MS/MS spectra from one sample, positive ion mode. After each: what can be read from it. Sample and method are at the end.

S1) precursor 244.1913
peak(83.0858, 0.04) (C6H11+);
peak(90.0549, 0.14) (C3H8NO2+);
peak(95.0857, 0.20) (C7H11+);
peak(100.0390, 0.04);
peak(100.0759, 0.06) (C5H10NO+);
peak(109.1014, 0.11) (C8H13+);
peak(111.0443, 0.06) (C6H7O2+);
peak(116.0708, 1.00) (C5H10NO2+);
peak(128.0705, 0.07) (C6H10NO2+);
peak(137.0961, 0.07);
peak(143.1065, 0.10) (C8H15O2+);
peak(156.1384, 0.06) (C9H18NO+);
peak(170.0603, 0.06);
peak(198.0551, 0.17);
peak(198.1125, 0.04);
peak(200.2010, 0.05) (C12H26NO+);
peak(208.1422, 0.04);
peak(216.0649, 0.05)
Assignment: C13H26NO3+; most likely C13H25NO3 as [M+H]+. No structure assigned. It comes off at 3.4 min.
Ranked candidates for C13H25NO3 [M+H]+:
Val-C8:0, CCCCCCCC(=O)NC(C(=O)O)C(C)C (6%)
Ala-C10:0, CCCCCCCCCC(=O)NC(C)C(=O)O (4%)
none of these (90%)

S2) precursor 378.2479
peak(81.0701, 0.16) (C6H9+);
peak(83.0493, 1.00) (C5H7O+);
peak(85.0649, 0.21) (C5H9O+);
peak(93.0701, 0.17) (C7H9+);
peak(95.0493, 0.13) (C6H7O+);
peak(95.0854, 0.24) (C7H11+);
peak(99.0441, 0.30) (C5H7O2+);
peak(101.0599, 0.70) (C5H9O2+);
peak(107.0857, 0.26) (C8H11+);
peak(109.0649, 0.32) (C7H9O+);
peak(113.0598, 0.13) (C6H9O2+);
peak(121.1014, 0.12) (C9H13+);
peak(123.0806, 0.14) (C8H11O+);
peak(125.0963, 0.27) (C8H13O+);
peak(127.1119, 0.12) (C8H15O+);
peak(131.0858, 0.13) (C10H11+);
peak(149.0966, 0.15) (C10H13O+);
peak(343.2121, 0.61) (C18H31O6+)
Assignment: C18H36NO7+; most likely C18H32O7 as [M+NH4]+. No structure assigned. It comes off at 3.6 min.

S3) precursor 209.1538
peak(93.0700, 0.46) (C7H9+);
peak(99.0442, 0.60) (C5H7O2+);
peak(105.0700, 0.37) (C8H9+);
peak(107.0856, 0.45) (C8H11+);
peak(109.0649, 0.61) (C7H9O+);
peak(119.0857, 0.36) (C9H11+);
peak(121.0649, 0.37) (C8H9O+);
peak(121.1013, 0.38) (C9H13+);
peak(123.0806, 0.51) (C8H11O+);
peak(133.1013, 0.66) (C10H13+);
peak(145.1013, 0.57) (C11H13+);
peak(149.0599, 0.41);
peak(151.1119, 1.00) (C10H15O+);
peak(163.1119, 0.47) (C11H15O+);
peak(173.1327, 0.38) (C13H17+);
peak(191.1069, 0.61);
peak(191.1431, 0.40) (C13H19O+);
peak(209.1537, 0.69) (C13H21O2+ precursor)
Assignment: C13H21O2+; most likely C13H20O2 as [M+H]+. No structure assigned. It comes off at 3.4 min.

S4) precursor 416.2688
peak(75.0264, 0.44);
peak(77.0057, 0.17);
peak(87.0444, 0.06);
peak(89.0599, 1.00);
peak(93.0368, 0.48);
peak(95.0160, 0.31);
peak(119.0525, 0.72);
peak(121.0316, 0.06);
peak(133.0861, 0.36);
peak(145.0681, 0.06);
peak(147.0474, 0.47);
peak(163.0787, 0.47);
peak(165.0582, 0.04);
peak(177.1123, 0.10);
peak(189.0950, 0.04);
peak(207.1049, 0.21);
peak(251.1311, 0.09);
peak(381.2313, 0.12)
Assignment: Losses from the precursor: H2O + NH3 to 381.2313. Fragments with one fitting formula: 133.0861 C6H13O3+, 89.0599 C4H9O2+, 87.0444 C4H7O2+. Commonly read as 133.0861 (polyethylene glycol unit), 89.0599 (polyethylene glycol unit), though other structures fit. It comes off at 3.4 min.

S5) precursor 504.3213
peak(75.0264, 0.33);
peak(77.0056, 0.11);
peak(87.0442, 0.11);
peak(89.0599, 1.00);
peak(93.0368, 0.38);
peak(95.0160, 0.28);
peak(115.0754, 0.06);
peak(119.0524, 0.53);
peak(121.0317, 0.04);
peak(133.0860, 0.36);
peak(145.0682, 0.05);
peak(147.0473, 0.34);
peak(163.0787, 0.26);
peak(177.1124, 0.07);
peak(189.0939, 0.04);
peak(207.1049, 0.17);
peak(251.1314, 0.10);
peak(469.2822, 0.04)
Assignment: Fragments with one fitting formula: 133.0860 C6H13O3+, 115.0754 C6H11O2+, 89.0599 C4H9O2+, 87.0442 C4H7O2+. Commonly read as 133.0860 (polyethylene glycol unit), 89.0599 (polyethylene glycol unit), though other structures fit. It comes off at 3.5 min.

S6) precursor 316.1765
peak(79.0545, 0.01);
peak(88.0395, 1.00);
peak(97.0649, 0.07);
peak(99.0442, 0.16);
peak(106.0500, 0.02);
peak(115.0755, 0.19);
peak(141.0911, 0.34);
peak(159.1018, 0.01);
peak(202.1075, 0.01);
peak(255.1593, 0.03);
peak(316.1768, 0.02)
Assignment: Ranked ion formulas (unconfirmed): C15H26NO6+ 0.82. If C15H26NO6+: peaks explained: 141.0911 C8H13O2+, 115.0755 C6H11O2+, 99.0442 C5H7O2+, 97.0649 C6H9O+, 88.0395 C3H6NO2+. It comes off at 3.6 min.

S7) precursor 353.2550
peak(81.0702, 0.33) (C6H9+);
peak(83.0858, 0.09) (C6H11+);
peak(85.0650, 0.44) (C5H9O+);
peak(87.0443, 0.06) (C4H7O2+);
peak(97.0649, 0.10) (C6H9O+);
peak(99.0806, 1.00) (C6H11O+);
peak(101.0599, 0.07) (C5H9O2+);
peak(103.0755, 0.18) (C5H11O2+);
peak(115.0755, 0.05) (C6H11O2+);
peak(117.0912, 0.12) (C6H13O2+);
peak(127.1118, 0.05) (C8H15O+);
peak(143.1069, 0.21) (C8H15O2+);
peak(155.1068, 0.09) (C9H15O2+);
peak(157.1226, 0.17) (C9H17O2+);
peak(175.1331, 0.07) (C9H19O3+);
peak(215.1643, 0.05);
peak(335.1851, 0.05);
peak(353.2529, 0.10) (C17H37O7+ precursor)
Assignment: C17H37O7+; most likely C17H36O7 as [M+H]+. No structure assigned. This scan alone may not settle the call. It comes off at 3.5 min.

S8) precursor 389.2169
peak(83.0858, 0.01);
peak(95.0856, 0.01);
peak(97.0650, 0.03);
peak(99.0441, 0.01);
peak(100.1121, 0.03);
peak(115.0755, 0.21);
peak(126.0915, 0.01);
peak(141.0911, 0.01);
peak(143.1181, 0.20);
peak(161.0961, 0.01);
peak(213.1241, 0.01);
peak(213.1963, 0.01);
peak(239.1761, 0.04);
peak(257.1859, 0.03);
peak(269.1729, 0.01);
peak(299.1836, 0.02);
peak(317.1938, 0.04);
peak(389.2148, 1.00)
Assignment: Fragments with one fitting formula: 143.1181 C7H15N2O+, 126.0915 C7H12NO+, 115.0755 C6H11O2+, 100.1121 C6H14N+, 99.0441 C5H7O2+, 97.0650 C6H9O+, 83.0858 C6H11+. It comes off at 3.4 min.

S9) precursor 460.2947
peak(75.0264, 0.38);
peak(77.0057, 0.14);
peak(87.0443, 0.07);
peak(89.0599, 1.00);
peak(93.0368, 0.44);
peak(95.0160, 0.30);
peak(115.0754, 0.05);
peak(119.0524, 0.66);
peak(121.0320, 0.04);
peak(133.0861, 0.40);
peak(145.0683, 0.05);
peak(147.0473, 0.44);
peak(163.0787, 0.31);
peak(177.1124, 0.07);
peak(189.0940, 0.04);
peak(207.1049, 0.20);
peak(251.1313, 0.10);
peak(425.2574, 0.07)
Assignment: Fragments with one fitting formula: 133.0861 C6H13O3+, 89.0599 C4H9O2+, 87.0443 C4H7O2+. Commonly read as 133.0861 (polyethylene glycol unit), 89.0599 (polyethylene glycol unit), though other structures fit. It comes off at 3.5 min.

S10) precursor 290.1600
peak(81.0703, 0.03);
peak(97.0648, 0.14) (C6H9O+);
peak(115.0755, 1.00) (C6H11O2+);
peak(123.0792, 0.04);
peak(217.0901, 0.04);
peak(249.1449, 0.04)
Assignment: Tentative composition C13H24NO6+. It comes off at 3.5 min.

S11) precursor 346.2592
peak(97.1014, 0.11) (C7H13+);
peak(99.0805, 0.28) (C6H11O+);
peak(107.0855, 0.09) (C8H11+);
peak(109.1014, 0.20) (C8H13+);
peak(125.0962, 0.13) (C8H13O+);
peak(139.1119, 0.22) (C9H15O+);
peak(142.1228, 0.43) (C8H16NO+);
peak(155.1067, 0.27) (C9H15O2+);
peak(160.1334, 0.53) (C8H18NO2+);
peak(173.1174, 0.62) (C9H17O3+);
peak(189.1129, 0.10) (C9H17O4+);
peak(193.1225, 0.12);
peak(196.1334, 0.50);
peak(211.1331, 0.51);
peak(214.1440, 0.25) (C11H20NO3+);
peak(232.1546, 0.26) (C11H22NO4+);
peak(293.2111, 0.15) (C18H29O3+);
peak(346.2599, 1.00) (C18H36NO5+ precursor)
Assignment: C18H36NO5+; most likely C18H35NO5 as [M+H]+. No structure assigned. It comes off at 3.6 min.

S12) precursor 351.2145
peak(93.0700, 0.06) (C7H9+);
peak(95.0855, 0.05) (C7H11+);
peak(97.0649, 0.05) (C6H9O+);
peak(99.0442, 0.11) (C5H7O2+);
peak(101.0599, 0.04) (C5H9O2+);
peak(107.0856, 0.06) (C8H11+);
peak(109.0649, 0.06) (C7H9O+);
peak(111.0805, 0.05) (C7H11O+);
peak(115.0754, 0.08) (C6H11O2+);
peak(123.0806, 0.06) (C8H11O+);
peak(125.0962, 0.07) (C8H13O+);
peak(135.0805, 0.05) (C9H11O+);
peak(145.1014, 0.05) (C11H13+);
peak(149.0963, 0.06) (C10H13O+);
peak(153.0913, 0.05) (C9H13O2+);
peak(167.1069, 0.05) (C10H15O2+);
peak(333.2054, 0.11) (C18H30NaO4+);
peak(351.2149, 1.00) (C18H32NaO5+ precursor)
Assignment: C18H32NaO5+; most likely C18H32O5 as [M+Na]+. No structure assigned. This scan alone may not settle the call. It comes off at 3.6 min.
Ranked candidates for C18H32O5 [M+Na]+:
12-(5-ethyloxolan-2-yl)-7,12-dihydroxydodec-9-enoic acid, CCC1CCC(C(O)CC=CCC(O)CCCCCC(=O)O)O1 (11%)
CCC(O)C1CC(O)C(CC=CCCCCCCCC(=O)O)O1 (4%)
none of these (85%)

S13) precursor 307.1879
peak(81.0701, 0.17) (C6H9+);
peak(95.0856, 0.20) (C7H11+);
peak(97.0649, 0.18) (C6H9O+);
peak(99.0442, 0.28) (C5H7O2+);
peak(105.0700, 0.16) (C8H9+);
peak(107.0857, 0.21) (C8H11+);
peak(109.0649, 0.24) (C7H9O+);
peak(115.0754, 0.61) (C6H11O2+);
peak(119.0856, 0.18) (C9H11+);
peak(121.0650, 0.22) (C8H9O+);
peak(123.0806, 0.21) (C8H11O+);
peak(135.0806, 0.24) (C9H11O+);
peak(149.0963, 0.18) (C10H13O+);
peak(161.0961, 0.17) (C11H13O+);
peak(163.1119, 0.25) (C11H15O+);
peak(271.1694, 0.15);
peak(289.1801, 0.35);
peak(307.1895, 1.00) (C16H28NaO4+ precursor)
Assignment: Tentative composition C16H28NaO4+. This spectrum alone may not be enough to confirm it. It comes off at 3.5 min.

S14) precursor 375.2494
peak(95.0858, 0.05) (C7H11+);
peak(99.0442, 0.07) (C5H7O2+);
peak(107.0856, 0.08) (C8H11+);
peak(109.0649, 0.07) (C7H9O+);
peak(116.0705, 0.06) (C5H10NO2+);
peak(123.0806, 0.05) (C8H11O+);
peak(125.0964, 0.05) (C8H13O+);
peak(126.0916, 0.05) (C7H12NO+);
peak(135.0805, 0.05) (C9H11O+);
peak(145.1015, 0.05) (C11H13+);
peak(149.0961, 0.06) (C10H13O+);
peak(163.1116, 0.06) (C11H15O+);
peak(170.1541, 1.00) (C10H20NO+);
peak(206.1026, 0.16) (C8H16NO5+);
peak(224.1649, 0.37) (C13H22NO2+);
peak(242.1754, 0.39) (C13H24NO3+);
peak(295.2020, 0.08) (C16H27N2O3+);
peak(357.2426, 0.05)
Assignment: Tentatively CCCCCCCC(=O)NCCN(CCOCCC(=O)O)CCC(=O)O (C18H34N2O6, [M+H]+). It comes off at 3.4 min.
Ranked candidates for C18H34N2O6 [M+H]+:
CCCCCCCC(=O)NCCN(CCOCCC(=O)O)CCC(=O)O (61%)
none of these (39%)

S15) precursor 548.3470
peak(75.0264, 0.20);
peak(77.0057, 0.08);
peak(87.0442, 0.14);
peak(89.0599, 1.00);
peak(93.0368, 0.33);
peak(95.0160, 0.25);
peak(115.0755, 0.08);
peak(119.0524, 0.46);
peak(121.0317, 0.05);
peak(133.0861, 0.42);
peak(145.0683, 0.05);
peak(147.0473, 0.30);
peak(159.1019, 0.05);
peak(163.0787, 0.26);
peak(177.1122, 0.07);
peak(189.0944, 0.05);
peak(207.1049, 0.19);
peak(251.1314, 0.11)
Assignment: Fragments with one fitting formula: 133.0861 C6H13O3+, 115.0755 C6H11O2+, 89.0599 C4H9O2+, 87.0442 C4H7O2+. Commonly read as 133.0861 (polyethylene glycol unit), 89.0599 (polyethylene glycol unit), though other structures fit. It comes off at 3.6 min.

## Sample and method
Source given for the study: Homo sapiens
Instrument: Q Exactive
Preparation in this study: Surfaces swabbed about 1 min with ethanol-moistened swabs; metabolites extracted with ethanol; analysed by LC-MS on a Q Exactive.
Setting: house
Extract: ethanol
Material: surface swab
Data set: Homechem LCMS data
